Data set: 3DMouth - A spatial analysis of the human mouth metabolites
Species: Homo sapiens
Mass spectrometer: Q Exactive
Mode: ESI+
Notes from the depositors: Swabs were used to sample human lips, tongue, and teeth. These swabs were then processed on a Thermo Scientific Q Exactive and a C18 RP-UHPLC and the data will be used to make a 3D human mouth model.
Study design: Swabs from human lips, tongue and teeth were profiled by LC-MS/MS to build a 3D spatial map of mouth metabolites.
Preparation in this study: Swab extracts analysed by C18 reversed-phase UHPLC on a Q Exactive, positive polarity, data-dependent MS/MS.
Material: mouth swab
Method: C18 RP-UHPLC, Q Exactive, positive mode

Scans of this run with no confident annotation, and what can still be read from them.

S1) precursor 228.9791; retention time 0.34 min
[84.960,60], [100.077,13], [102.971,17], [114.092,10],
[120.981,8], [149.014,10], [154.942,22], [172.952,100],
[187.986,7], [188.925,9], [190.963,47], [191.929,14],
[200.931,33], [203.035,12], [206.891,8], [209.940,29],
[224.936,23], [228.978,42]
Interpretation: Reads as inorganic or metal-containing ion.

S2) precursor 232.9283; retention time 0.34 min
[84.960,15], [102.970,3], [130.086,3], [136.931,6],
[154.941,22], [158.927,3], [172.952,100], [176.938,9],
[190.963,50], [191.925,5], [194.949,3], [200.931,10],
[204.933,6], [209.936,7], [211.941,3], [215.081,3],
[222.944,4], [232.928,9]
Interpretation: Reads as inorganic or metal-containing ion.

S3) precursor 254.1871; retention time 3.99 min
[89.060,4], [95.086,14] (C7H11+ (loss of C6H13N3O2)), [100.076,100] (C5H10NO+ (loss of C8H14N2O)), [101.079,7],
[103.076,5] (C5H11O2+ (loss of C8H13N3)), [127.075,4], [138.091,16] (C8H12NO+ (loss of C5H12N2O)), [149.071,2],
[155.070,6], [254.186,91] (C13H24N3O2+ (precursor))
Interpretation: Best ion formula, uncertain: C13H24N3O2+.

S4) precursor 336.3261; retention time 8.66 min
[81.070,21] (C6H9+), [83.086,16] (C6H11+), [95.086,22] (C7H11+), [97.102,13] (C7H13+),
[100.076,50] (C5H10NO+), [103.076,11], [109.101,16] (C8H13+), [111.117,5] (C8H15+),
[121.101,8] (C9H13+), [123.117,10] (C9H15+), [135.117,7] (C10H15+), [142.123,12] (C8H16NO+ (loss of C14H26)),
[156.138,9] (C9H18NO+ (loss of C13H24)), [170.154,7] (C10H20NO+ (loss of C12H22)), [301.289,8] (C22H37+ (loss of H2O + NH3)), [319.299,18] (C22H39O+ (loss of NH3)),
[320.303,6], [336.325,100] (C22H42NO+ (precursor))
Interpretation: A weak lead: FA 22:2 amide, C22H41NO, [M+H]+.

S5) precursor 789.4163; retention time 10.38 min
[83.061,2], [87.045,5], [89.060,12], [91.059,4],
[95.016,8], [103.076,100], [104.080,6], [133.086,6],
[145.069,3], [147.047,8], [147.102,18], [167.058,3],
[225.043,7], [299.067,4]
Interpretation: By mass alone: 89.060 C4H9O2+, 87.045 C4H7O2+. No confident formula. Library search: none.

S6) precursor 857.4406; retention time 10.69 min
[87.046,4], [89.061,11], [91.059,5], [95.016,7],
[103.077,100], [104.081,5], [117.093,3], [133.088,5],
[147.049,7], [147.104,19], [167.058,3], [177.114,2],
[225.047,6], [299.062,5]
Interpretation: By mass alone: 103.077 C5H11O2+, 89.061 C4H9O2+. No confident formula. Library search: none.

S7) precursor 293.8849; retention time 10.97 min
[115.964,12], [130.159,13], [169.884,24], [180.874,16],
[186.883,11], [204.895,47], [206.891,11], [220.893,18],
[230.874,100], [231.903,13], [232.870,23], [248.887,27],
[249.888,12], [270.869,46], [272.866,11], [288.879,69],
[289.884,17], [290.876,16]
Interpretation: Reads as inorganic or metal-containing ion.
